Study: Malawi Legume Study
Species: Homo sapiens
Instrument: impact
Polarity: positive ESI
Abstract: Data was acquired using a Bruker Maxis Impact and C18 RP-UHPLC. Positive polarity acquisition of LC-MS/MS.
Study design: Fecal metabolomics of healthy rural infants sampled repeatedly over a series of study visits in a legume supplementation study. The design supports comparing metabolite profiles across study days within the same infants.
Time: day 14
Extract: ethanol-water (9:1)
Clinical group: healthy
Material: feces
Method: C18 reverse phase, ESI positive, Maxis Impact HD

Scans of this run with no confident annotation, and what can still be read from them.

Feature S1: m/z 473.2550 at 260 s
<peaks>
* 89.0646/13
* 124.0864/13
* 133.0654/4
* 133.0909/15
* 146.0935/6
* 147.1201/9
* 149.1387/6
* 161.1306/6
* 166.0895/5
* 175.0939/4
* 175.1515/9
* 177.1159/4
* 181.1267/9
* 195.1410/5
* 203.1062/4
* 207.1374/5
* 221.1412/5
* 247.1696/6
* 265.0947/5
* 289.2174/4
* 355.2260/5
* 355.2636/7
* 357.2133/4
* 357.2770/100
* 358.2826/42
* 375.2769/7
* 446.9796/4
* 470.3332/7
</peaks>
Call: Ion formula C24H41O7S+; adduct and structure open. Some main peaks are unassigned, so the spectrum may be mixed.

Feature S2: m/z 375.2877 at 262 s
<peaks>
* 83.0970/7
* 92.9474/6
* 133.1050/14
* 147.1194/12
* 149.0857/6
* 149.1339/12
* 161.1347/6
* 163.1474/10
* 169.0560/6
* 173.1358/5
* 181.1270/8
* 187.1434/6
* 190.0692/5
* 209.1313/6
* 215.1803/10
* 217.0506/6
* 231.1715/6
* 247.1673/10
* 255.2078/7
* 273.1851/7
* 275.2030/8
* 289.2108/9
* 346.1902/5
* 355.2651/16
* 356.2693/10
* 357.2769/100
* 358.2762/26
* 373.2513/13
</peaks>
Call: Best ion formula, uncertain: C24H39O3+. Class: Steroids and steroid derivatives. (p = 0.86).
Fragment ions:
149.1339 = C11H17+
163.1474 = C12H19+
215.1803 = C16H23+
273.1851 = C18H25O2+
357.2769 = C24H37O2+ (H2O lost)

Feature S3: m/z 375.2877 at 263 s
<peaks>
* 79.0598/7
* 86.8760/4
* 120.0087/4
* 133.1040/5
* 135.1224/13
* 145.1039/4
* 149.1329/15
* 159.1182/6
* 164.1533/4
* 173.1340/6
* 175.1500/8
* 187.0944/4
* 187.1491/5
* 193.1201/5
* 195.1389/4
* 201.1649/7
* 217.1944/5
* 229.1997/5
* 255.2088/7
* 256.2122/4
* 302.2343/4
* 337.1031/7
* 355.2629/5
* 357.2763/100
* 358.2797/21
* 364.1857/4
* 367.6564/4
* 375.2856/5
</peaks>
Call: Best ion formula, uncertain: C24H39O3+. Class: Steroids and steroid derivatives. (p = 0.86).
Fragment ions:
149.1329 = C11H17+
173.1340 = C13H17+
187.1491 = C14H19+
195.1389 = C12H19O2+
201.1649 = C15H21+
217.1944 = C16H25+
357.2763 = C24H37O2+ (H2O lost)
375.2856 = C24H39O3+ (precursor)

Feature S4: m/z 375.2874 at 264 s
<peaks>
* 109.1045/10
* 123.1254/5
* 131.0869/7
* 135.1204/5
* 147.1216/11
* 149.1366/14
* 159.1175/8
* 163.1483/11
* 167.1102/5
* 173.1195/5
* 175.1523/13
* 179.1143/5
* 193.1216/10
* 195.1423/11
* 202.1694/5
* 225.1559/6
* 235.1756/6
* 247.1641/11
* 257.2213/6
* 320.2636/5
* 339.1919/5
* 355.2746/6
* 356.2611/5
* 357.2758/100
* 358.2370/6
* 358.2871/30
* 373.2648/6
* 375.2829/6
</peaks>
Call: Best ion formula, uncertain: C24H39O3+.

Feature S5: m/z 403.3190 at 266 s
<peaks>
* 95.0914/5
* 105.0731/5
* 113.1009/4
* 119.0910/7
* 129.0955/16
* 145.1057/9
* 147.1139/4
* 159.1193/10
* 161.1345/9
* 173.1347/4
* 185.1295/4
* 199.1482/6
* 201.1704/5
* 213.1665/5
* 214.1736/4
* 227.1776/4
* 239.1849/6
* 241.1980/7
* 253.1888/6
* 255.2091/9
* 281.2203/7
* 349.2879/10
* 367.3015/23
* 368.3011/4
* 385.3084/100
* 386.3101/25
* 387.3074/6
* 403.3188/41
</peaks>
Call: Ion formula C26H43O3+; adduct and structure open. This scan alone may not settle the call. (p = 0.93).
Fragment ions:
199.1482 = C15H19+
255.2091 = C19H27+
349.2879 = C26H37+ (3 H2O lost)
367.3015 = C26H39O+ (2 H2O lost)
385.3084 = C26H41O2+ (H2O lost)
403.3188 = C26H43O3+ (precursor)

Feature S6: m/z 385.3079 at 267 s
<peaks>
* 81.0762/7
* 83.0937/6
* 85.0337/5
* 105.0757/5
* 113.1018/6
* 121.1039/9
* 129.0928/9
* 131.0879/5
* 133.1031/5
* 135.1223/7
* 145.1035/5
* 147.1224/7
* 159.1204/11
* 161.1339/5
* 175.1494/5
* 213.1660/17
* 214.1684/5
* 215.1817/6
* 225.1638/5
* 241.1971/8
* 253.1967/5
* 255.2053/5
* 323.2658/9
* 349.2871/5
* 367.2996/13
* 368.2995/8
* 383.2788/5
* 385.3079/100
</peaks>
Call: Best ion formula, uncertain: C26H41O2+. This scan alone may not settle the call.

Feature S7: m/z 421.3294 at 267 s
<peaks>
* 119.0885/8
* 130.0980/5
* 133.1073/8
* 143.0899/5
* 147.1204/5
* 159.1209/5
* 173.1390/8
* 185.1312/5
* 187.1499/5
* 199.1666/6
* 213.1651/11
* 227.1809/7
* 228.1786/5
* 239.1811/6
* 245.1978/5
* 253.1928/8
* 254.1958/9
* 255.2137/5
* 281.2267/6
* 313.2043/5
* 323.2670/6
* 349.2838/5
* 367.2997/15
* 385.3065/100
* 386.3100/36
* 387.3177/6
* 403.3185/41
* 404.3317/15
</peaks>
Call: Ion formula C26H45O4+; adduct and structure open. This scan alone may not settle the call.

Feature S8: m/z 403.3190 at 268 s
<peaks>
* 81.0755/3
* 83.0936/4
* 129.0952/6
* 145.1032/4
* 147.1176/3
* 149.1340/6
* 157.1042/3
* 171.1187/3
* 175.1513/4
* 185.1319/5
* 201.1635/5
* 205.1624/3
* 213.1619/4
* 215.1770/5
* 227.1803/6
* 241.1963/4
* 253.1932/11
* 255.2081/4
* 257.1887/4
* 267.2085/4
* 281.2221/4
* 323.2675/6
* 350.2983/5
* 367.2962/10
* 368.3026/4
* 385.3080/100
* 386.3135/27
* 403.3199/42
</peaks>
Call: Ion C26H43O3+, likely [M+H]+ of C26H42O3; structure open. This scan alone may not settle the call. (p = 0.72).
Fragment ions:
185.1319 = C14H17+
201.1635 = C15H21+
227.1803 = C17H23+
257.1887 = C18H25O+
385.3080 = C26H41O2+ (H2O lost)
403.3199 = C26H43O3+ (precursor)

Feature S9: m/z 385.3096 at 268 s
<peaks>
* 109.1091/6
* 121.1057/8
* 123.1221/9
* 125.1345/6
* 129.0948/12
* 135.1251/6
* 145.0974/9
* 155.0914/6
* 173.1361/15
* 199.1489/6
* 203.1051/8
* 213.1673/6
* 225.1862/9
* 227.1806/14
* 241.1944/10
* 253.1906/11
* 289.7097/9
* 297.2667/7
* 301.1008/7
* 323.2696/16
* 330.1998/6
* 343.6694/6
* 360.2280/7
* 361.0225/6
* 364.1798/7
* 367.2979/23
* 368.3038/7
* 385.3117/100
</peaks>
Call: Best ion formula, uncertain: C26H41O2+.

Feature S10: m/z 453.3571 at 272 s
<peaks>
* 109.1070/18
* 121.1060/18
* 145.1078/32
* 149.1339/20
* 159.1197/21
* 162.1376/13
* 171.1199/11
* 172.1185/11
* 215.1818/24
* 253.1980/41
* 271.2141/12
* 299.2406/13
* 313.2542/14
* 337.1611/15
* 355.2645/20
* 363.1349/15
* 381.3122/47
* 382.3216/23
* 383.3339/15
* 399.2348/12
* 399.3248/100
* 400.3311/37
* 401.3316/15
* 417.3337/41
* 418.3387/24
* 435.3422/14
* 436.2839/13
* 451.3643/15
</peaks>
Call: Ion formula C27H49O5+; adduct and structure open. Some main peaks are unassigned, so the spectrum may be mixed.

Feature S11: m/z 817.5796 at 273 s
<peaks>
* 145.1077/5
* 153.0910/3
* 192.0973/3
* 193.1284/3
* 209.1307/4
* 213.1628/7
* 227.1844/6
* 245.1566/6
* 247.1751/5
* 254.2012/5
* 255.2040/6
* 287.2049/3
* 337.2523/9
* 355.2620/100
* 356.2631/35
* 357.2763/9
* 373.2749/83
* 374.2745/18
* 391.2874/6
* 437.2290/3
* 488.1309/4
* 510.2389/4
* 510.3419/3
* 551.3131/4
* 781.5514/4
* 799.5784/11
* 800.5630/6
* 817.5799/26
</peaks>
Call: Best ion formula, uncertain: C48H81O10+. (p = 0.72).
Fragment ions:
213.1628 = C16H21+
337.2523 = C24H33O+
355.2620 = C24H35O2+
357.2763 = C24H37O2+
373.2749 = C24H37O3+
391.2874 = C24H39O4+
799.5784 = C48H79O9+ (H2O lost)
817.5799 = C48H81O10+ (precursor)
Candidates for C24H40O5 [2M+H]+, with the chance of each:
cholic acid, CC(CCC(=O)O)C1CCC2C3C(O)CC4CC(O)CCC4(C)C3CC(O)C12C 30%
something else 70%

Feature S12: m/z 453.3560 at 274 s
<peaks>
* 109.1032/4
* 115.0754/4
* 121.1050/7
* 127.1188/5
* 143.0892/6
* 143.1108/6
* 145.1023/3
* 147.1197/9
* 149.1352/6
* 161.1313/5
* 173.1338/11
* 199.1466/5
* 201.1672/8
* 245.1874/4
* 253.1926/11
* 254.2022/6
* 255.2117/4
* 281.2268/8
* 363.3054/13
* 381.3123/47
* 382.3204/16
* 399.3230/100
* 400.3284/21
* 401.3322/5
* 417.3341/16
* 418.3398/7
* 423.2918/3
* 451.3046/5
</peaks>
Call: Ion formula C27H49O5+; adduct and structure open. This scan alone may not settle the call. (p = 0.97).
Fragment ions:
161.1313 = C12H17+
173.1338 = C13H17+
363.3054 = C27H39+ (H10O5 lost)
399.3230 = C27H43O2+ (3 H2O lost)
417.3341 = C27H45O3+ (2 H2O lost)
Candidates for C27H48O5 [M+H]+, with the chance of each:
5b-Cholestane-3a,7a,12a,23R,25-pentol, CC(CC(O)CC(C)(C)O)C1CCC2C3C(O)CC4CC(O)CCC4(C)C3CC(O)C12C 12%
CC(CO)CC(O)CC(C)C1CCC2C3C(O)CC4CC(O)CCC4(C)C3CC(O)C12C 3%
something else 85%

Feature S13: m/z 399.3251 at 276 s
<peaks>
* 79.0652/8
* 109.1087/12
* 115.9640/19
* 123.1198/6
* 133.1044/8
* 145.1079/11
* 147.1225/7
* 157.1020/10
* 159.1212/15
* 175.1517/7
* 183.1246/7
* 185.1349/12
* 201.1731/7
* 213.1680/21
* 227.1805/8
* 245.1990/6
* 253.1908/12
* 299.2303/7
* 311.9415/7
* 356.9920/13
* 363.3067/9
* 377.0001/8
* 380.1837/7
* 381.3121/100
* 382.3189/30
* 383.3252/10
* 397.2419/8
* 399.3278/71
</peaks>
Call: Best ion formula, uncertain: C27H43O2+.

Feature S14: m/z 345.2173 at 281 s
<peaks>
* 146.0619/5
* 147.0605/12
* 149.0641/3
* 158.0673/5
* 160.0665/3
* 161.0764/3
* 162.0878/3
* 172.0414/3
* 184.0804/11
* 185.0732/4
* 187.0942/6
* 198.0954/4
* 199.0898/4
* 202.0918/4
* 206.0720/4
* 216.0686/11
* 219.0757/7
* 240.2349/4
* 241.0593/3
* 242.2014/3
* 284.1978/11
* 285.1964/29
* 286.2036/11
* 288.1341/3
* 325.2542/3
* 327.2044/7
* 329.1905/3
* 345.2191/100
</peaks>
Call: Best ion formula, uncertain: C20H29N2O3+.

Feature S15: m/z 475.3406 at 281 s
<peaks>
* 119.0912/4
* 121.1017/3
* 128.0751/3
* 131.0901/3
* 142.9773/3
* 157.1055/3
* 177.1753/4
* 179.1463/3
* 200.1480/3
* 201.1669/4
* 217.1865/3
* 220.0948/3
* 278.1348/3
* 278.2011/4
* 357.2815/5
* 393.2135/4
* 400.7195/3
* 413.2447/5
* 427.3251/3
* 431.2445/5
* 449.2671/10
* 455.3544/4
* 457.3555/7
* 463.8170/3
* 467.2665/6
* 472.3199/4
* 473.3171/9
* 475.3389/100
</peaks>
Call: Best ion formula, uncertain: C29H47O5+. This scan alone may not settle the call.

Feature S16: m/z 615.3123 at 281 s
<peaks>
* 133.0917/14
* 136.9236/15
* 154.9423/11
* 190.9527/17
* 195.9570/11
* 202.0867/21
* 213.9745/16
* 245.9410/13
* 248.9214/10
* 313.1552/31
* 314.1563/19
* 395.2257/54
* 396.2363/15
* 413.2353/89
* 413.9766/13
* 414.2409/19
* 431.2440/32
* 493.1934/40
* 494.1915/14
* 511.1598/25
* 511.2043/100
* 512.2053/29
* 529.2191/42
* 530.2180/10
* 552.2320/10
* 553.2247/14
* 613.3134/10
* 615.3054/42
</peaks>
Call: Best ion formula, uncertain: C33H44N4NaO6+. This scan alone may not settle the call. (p = 0.73).
Fragment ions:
202.0867 = C12H12NO2+
Candidates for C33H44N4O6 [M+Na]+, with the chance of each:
Urobilinogen, CCC1=C(C)C(Cc2[nH]c(Cc3[nH]c(CC4NC(=O)C(C)=C4CC)c(C)c3CCC(=O)O)c(CCC(=O)O)c2C)NC1=O 29%
something else 71%

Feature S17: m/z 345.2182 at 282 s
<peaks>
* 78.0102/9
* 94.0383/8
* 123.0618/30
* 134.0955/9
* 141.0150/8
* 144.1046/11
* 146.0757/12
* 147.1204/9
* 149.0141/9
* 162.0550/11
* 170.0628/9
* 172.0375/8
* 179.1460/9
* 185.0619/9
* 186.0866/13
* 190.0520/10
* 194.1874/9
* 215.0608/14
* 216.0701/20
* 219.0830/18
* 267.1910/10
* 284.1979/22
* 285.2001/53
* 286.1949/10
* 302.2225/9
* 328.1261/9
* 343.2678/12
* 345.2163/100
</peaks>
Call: Ion formula C20H29N2O3+; adduct and structure open. This scan alone may not settle the call. Some main peaks are unassigned, so the spectrum may be mixed.

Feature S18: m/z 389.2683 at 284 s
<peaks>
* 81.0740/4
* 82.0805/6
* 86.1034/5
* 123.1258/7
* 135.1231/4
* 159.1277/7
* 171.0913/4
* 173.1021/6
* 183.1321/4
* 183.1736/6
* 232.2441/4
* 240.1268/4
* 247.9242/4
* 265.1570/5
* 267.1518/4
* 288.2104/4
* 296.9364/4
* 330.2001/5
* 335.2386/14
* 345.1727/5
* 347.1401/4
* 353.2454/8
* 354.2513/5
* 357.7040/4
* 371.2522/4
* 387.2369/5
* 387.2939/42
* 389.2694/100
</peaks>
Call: Best ion formula, uncertain: C24H37O4+.

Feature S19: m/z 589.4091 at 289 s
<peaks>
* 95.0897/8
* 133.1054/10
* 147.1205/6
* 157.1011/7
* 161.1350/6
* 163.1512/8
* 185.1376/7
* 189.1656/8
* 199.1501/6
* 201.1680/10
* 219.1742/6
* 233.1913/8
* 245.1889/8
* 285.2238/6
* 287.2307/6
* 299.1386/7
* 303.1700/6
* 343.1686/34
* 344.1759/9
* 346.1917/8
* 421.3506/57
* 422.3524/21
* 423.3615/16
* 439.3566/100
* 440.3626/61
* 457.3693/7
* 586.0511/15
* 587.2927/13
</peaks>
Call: Ion C35H57O7+, likely [M+H]+ of C35H56O7; structure open. (p = 0.70).
Fragment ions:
157.1011 = C12H13+
219.1742 = C15H23O+
233.1913 = C16H25O+
245.1889 = C17H25O+
421.3506 = C23H49O6+
423.3615 = C30H47O+
439.3566 = C30H47O2+
457.3693 = C30H49O3+
